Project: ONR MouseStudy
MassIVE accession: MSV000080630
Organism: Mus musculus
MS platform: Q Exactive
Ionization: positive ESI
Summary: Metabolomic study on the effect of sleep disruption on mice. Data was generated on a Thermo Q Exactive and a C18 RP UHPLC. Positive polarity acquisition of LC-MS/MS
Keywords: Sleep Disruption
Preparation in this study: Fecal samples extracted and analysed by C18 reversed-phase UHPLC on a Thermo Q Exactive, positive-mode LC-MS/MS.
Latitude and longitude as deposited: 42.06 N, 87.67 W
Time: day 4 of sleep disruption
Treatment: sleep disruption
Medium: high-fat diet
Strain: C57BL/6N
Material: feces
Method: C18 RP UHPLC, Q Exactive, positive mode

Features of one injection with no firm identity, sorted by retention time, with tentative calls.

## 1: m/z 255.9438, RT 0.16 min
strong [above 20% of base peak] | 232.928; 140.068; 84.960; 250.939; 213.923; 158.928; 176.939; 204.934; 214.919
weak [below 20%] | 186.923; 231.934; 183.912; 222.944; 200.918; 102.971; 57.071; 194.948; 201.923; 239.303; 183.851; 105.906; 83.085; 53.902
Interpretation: Reads as inorganic or metal-containing ion.

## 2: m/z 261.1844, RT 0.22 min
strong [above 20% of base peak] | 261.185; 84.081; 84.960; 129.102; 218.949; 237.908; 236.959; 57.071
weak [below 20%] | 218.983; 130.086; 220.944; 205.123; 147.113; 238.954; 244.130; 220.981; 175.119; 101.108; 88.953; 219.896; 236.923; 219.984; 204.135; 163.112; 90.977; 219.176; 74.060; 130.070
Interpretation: Losses from the precursor: C4H8 to 205.123. By mass alone: 84.081 C5H10N+, 57.071 C4H9+.

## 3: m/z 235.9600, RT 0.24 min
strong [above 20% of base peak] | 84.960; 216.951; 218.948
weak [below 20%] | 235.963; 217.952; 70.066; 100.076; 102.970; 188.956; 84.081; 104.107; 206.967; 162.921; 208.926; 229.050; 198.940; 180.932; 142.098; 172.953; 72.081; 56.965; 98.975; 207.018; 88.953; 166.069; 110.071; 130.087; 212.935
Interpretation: Reads as inorganic or metal-containing ion.

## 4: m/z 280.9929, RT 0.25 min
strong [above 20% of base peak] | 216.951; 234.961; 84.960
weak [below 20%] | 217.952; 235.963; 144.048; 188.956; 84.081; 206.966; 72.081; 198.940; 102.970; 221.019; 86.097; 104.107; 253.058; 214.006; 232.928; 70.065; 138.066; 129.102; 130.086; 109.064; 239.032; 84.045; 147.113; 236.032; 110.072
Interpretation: Reads as inorganic or metal-containing ion.

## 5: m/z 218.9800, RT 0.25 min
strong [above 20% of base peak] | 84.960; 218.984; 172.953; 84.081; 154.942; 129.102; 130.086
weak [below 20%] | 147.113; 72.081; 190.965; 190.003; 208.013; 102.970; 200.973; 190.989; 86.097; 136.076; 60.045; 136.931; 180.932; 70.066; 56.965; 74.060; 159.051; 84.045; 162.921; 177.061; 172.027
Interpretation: Reads as inorganic or metal-containing ion. This scan alone may not settle the call.

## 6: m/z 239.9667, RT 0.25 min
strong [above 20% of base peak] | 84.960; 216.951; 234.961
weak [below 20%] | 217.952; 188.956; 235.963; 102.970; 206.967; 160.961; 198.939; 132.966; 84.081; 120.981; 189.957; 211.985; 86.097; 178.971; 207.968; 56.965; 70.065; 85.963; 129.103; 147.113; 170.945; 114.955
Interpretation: Reads as inorganic or metal-containing ion.

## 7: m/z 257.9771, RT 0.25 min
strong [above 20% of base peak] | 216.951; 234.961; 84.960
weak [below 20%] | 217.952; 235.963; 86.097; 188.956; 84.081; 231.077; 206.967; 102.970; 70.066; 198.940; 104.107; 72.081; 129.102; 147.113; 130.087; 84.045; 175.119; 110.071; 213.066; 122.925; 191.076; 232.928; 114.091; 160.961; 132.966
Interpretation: Reads as inorganic or metal-containing ion.

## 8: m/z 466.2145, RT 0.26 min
strong [above 20% of base peak] | 466.215 [precursor]; 70.066 [C4H8N+]; 243.097 [C10H15N2O5+]
weak [below 20%] | 304.161 [C11H22N5O5+]; 371.145 [C16H23N2O8+]; 346.172; 112.087 [C5H10N3+]; 225.088 [C10H13N2O4+]; 60.056; 430.194 [C17H28N5O8+]; 175.119 [C6H15N4O2+]; 140.082 [C6H10N3O+]; 287.136; 90.977; 448.202 [C17H30N5O9+]; 344.100 [C14H18NO9+]; 232.118; 214.107; 285.120; 358.172; 129.139 [C7H17N2+]; 197.092 [C9H13N2O3+]; 372.148; 84.081 [C5H10N+]; 232.928; 112.076 [C6H10NO+]; 353.144; 245.114 [C10H17N2O5+]
Interpretation: Ion C17H32N5O10+, likely [M+H]+ of C17H31N5O10; structure open. Class: Carboxylic acids and derivatives.
Ranked candidates for C17H31N5O10 [M+H]+: N=C(N)NCCCC(NCC(=O)C(O)C(O)C(O)CO)C(=O)NC(CCC(=O)O)C(=O)O (in silico) 10%; NC(N)=NCCCC(NCC1(O)OCC(O)C(O)C1O)C(=O)NC(CCC(=O)O)C(=O)O (in silico) 7%; other 83%
